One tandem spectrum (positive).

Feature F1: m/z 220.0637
{"m_z": [220.064,175.086,158.027,202.053,156.048,74.061,72.081,57.071,174.112,90.055,99.044,112.022,60.045,200.091,116.071,184.042,98.060,177.139,70.066,218.102,86.061,202.107,174.058,158.059,119.081,176.074,109.002,146.027,146.060,84.081,71.050,132.102,86.097,102.055,175.044,101.017], "height": [9999,9994,9418,6454,6293,4785,3925,3720,3581,3557,3452,3220,2737,2575,2568,2439,2325,2304,2287,2286,2185,2026,1996,1926,1877,1820,1802,1769,1763,1704,1600,1597,1506,1460,1460,1450], "annotation": ["C8H14NO4S+ precursor","","C6H8NO2S+ (C2H6O2 lost)","C8H12NO3S+ (H2O lost)","C7H10NOS+ (CH2O2 + H2O lost)","C3H8NO+","C4H10N+","C4H9+","","C3H8NO2+","C5H7O2+","C5H6NS+","C2H6NO+","","C5H10NO2+","C8H10NO2S+ (2 H2O lost)","C5H8NO+","","C4H8N+","","C4H8NO+","","C7H12NO2S+ (CH2O2 lost)","","","C7H14NO2S+ (CO2 lost)","","C5H8NO2S+ (C3H6O2 lost)","","C5H10N+","C4H7O+","C6H14NO2+ (C2O2S lost)","C5H12N+","C4H8NO2+","",""]}
Call: Tentative composition C8H14NO4S+. (p = 0.65). RT 4.9 min. Collision energy 30.
Ranked candidates for C8H13NO4S [M+H]+: 0.46 CC1=NC2C(OC(CO)C(O)C2O)S1 | 0.54 other

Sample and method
Species: Mus musculus gut microbiota
Mass spectrometer: Thermo Q Exactive Orbitrap
Study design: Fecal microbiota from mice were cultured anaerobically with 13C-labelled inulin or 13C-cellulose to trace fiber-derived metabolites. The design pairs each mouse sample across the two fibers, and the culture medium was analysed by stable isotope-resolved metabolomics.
Run details: dose: 4 g/L; material: culture medium of fecal microbiota; treatment: 13C-cellulose; method: HILIC positive mode; time: 24 h
Study: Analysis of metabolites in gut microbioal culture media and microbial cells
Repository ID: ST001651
